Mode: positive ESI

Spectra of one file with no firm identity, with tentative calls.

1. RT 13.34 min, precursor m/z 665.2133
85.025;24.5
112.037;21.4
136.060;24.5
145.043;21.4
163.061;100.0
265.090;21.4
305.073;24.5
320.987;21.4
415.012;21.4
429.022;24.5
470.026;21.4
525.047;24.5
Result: Ion formula C24H41O21+; adduct and structure open. This ion alone may not settle the call.

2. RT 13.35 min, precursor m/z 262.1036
46.066;4.2 "C2H8N+"
56.049;2.1
69.032;6.2 "C4H5O+"
70.028;6.2 "C3H4NO+"
71.073;2.1
74.024;15.7 "C2H4NO2+"
76.038;12.6 "C2H6NO2+"
84.042;4.2
85.029;2.1
86.060;19.0 "C4H8NO+"
87.040;27.5
87.046;100.0 "C4H7O2+"
88.039;55.7 "C3H6NO2+"
102.053;4.2 "C4H8NO2+"
104.070;16.4 "C4H10NO2+"
112.042;8.4
116.033;15.4 "C4H6NO3+"
130.048;4.2 "C5H8NO3+"
133.054;2.1
134.046;13.8 "C4H8NO4+"
146.085;4.2
172.105;4.2
184.067;2.1
184.968;25.3
233.197;2.1
262.102;10.4 "C9H16N3O6+ (precursor)"
Result: Best ion formula, uncertain: C9H16N3O6+. (p = 0.65).
Structure candidates for C9H15N3O6 [M+H]+, most likely first: aspartylglutamine, NC(=O)CCC(NC(=O)C(N)CC(=O)O)C(=O)O, p=10% | 2-[(4-amino-4-oxobutyl)carbamoylamino]butanedioic acid, NC(=O)CCCNC(=O)NC(CC(=O)O)C(=O)O, p=6% | something else, p=84%

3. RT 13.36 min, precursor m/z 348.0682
97.028;4.6 "C5H5O2+"
136.062;100.0
Result: [M+H]+ of C10H14N5O7P, probably adenosine 5'-monophosphate, Nc1ncnc2c1ncn2C1OC(COP(=O)(O)O)C(O)C1O. Class: Purine nucleotides. (p = 0.78).
Structure candidates for C10H14N5O7P [M+H]+, most likely first: adenosine 5'-monophosphate, Nc1ncnc2c1ncn2C1OC(COP(=O)(O)O)C(O)C1O, p=78% | 2'-Adenylic acid, Nc1ncnc2c1ncn2C1OC(CO)C(O)C1OP(=O)(O)O, p=4% | something else, p=18%

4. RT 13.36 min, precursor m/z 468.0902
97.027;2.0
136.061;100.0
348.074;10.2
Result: Ion C17H19N5O9P+, likely [M+H]+ of C17H18N5O9P; structure open. (p = 0.81).
Structure candidates for C17H18N5O9P [M+H]+, most likely first: 2-hydroxybenzoyl-AMP, Nc1ncnc2c1ncn2C1OC(COP(=O)(O)OC(=O)c2ccccc2O)C(O)C1O, p=47% | 4-hydroxybenzoyl-AMP, Nc1ncnc2c1ncn2C1OC(COP(=O)(O)OC(=O)c2ccc(O)cc2)C(O)C1O, p=10% | 3'-O-salicyl-AMP, Nc1ncnc2c1ncn2C1OC(COP(=O)(O)O)C(OC(=O)c2ccccc2O)C1O, p=6% | Nc1ncnc2c1ncn2C1OC(COP(=O)(O)OC(=O)c2cccc(O)c2)C(O)C1O, p=5% | something else, p=32%

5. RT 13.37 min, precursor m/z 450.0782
76.912;6.7
97.028;15.7 "C5H5O2+"
126.100;6.7
136.060;100.0
178.106;6.7
259.077;7.7
Result: Best ion formula, uncertain: C17H17N5O8P+. This ion alone may not settle the call. (p = 0.76)

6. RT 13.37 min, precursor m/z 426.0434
97.030;8.5 "C5H5O2+"
136.060;100.0
Result: Ion C11H17N5O9PS+, likely [M+H]+ of C11H16N5O9PS; structure open. (p = 0.86).
Structure candidates for C11H16N5O9PS [M+H]+, most likely first: CS(=O)(=O)OP(=O)(O)OCC1OC(n2cnc3c(N)ncnc32)C(O)C1O (in silico), p=19% | Nc1ncnc2c1ncn2C1OC(COP(=O)(O)CS(=O)(=O)O)C(O)C1O, p=4% | something else, p=77%

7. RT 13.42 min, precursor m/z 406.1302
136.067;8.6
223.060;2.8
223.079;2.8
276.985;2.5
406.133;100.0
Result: Ion formula C14H25NNaO11+; adduct and structure open. This ion alone may not settle the call.

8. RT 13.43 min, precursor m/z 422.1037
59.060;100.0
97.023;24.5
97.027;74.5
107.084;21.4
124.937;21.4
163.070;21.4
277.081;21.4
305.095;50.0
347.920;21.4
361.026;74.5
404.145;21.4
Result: Ion formula C14H25KNO11+; adduct and structure open. This ion alone may not settle the call. Some main peaks are unassigned, so the spectrum may be mixed.

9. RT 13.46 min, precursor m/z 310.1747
59.047;5.0
59.062;5.0
70.065;84.5 "C4H8N+"
78.985;5.0
93.049;4.3
98.059;20.3 "C5H8NO+"
98.989;10.1
102.090;5.0 "C5H12NO+"
116.059;5.0
116.071;20.3 "C5H10NO2+"
126.048;5.0
126.050;15.1
145.098;4.3 "C6H13N2O2+"
149.028;15.1
178.087;5.0 "C10H12NO2+"
210.081;4.3
213.124;100.0 "C10H17N2O3+"
219.954;4.3
233.045;4.3
264.139;4.3
292.091;5.0
Result: Likely Pro-Pro-Pro, O=C(O)C1CCCN1C(=O)C1CCCN1C(=O)C1CCCN1 or a close isomer (C15H23N3O4, [M+H]+). Class: Polypeptides. (p = 0.76).
Structure candidates for C15H23N3O4 [M+H]+, most likely first: Pro-Pro-Pro, O=C(O)C1CCCN1C(=O)C1CCCN1C(=O)C1CCCN1, p=76% | something else, p=24%

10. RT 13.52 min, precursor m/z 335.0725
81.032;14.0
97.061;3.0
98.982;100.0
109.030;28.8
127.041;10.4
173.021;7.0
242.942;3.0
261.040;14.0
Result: Ion C9H20O11P+, likely [M+H]+ of C9H19O11P; structure open. Some main peaks are unassigned, so the spectrum may be mixed.

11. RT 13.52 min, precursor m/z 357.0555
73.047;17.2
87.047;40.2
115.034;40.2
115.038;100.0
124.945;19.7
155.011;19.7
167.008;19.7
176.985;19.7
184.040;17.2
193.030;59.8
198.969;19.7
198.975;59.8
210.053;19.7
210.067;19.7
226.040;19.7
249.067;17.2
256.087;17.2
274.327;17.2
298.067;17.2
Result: Ion formula C9H19NaO11P+; adduct and structure open. This ion alone may not settle the call. Some main peaks are unassigned, so the spectrum may be mixed.

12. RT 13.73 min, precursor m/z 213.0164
43.035;28.8
57.032;32.9 "C3H5O+"
69.034;32.9 "C4H5O+"
80.968;32.9
85.029;67.1 "C4H5O2+"
94.065;28.8
98.982;100.0 "H4O4P+"
161.058;28.8
Result: Ion C5H10O7P+, likely [M+H]+ of C5H9O7P; structure open. (p = 0.70).
Structure candidates for C5H11O8P [M+H-H2O]+, most likely first: Ribulose 5-phosphate, O=C(CO)C(O)C(O)COP(=O)(O)O, p=15% | (4,5,6-trihydroxyoxan-3-yl) dihydrogen phosphate, O=P(O)(O)OC1COC(O)C(O)C1O, p=4% | something else, p=81%

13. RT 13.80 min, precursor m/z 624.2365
59.059;3.2
85.028;60.9 "C4H5O2+"
103.038;59.0 "C4H7O3+"
127.035;3.2
145.050;13.2 "C6H9O4+"
153.053;2.7
163.060;57.4 "C6H11O5+"
199.056;3.2
211.754;2.7
221.085;28.0
229.073;100.0
247.077;6.5 "C17H11O2+"
265.088;52.5
284.686;2.7
295.096;10.0 "C18H15O4+"
325.097;3.2
325.107;16.4 "C19H17O5+"
355.060;3.2
369.107;3.2
369.126;16.4
Result: Best ion formula, uncertain: C22H42NO19+. (p = 0.68)

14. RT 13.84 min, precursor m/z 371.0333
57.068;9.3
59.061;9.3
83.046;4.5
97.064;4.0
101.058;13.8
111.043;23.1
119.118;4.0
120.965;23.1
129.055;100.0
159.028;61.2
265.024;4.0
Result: Ion formula C10H13N4NaO8P+; adduct and structure open. This ion alone may not settle the call.

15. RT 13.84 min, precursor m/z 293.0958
46.065;2.9
46.070;2.9
60.040;2.9
60.044;6.0 "C2H6NO+"
86.056;2.9
86.060;14.8 "C4H8NO+"
114.049;2.9
114.055;11.9 "C5H8NO2+"
130.048;2.6
132.064;100.0 "C5H10NO3+"
137.044;6.0 "C4H9O5+"
156.082;2.6
160.061;52.1 "C6H10NO4+"
192.962;2.9
Result: [M+H]+ of C10H16N2O8, probably EDTA, O=C(O)CN(CCN(CC(=O)O)CC(=O)O)CC(=O)O. Class: Carboxylic acids and derivatives. (p = 0.89).
Structure candidates for C10H16N2O8 [M+H]+, most likely first: EDTA, O=C(O)CN(CCN(CC(=O)O)CC(=O)O)CC(=O)O, p=89% | something else, p=11%

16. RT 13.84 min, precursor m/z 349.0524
97.027;9.2 "C5H5O2+"
136.062;6.6
137.046;100.0
Result: [M+H]+ of C10H13N4O8P; best candidate, uncertain: Inosine-5'-monophosphate, O=c1nc[nH]c2c1ncn2C1OC(COP(=O)(O)O)C(O)C1O. Class: Purine nucleotides. (p = 0.68).
Structure candidates for C10H13N4O8P [M+H]+, most likely first: Inosine-5'-monophosphate, O=c1nc[nH]c2c1ncn2C1OC(COP(=O)(O)O)C(O)C1O, p=68% | something else, p=32%
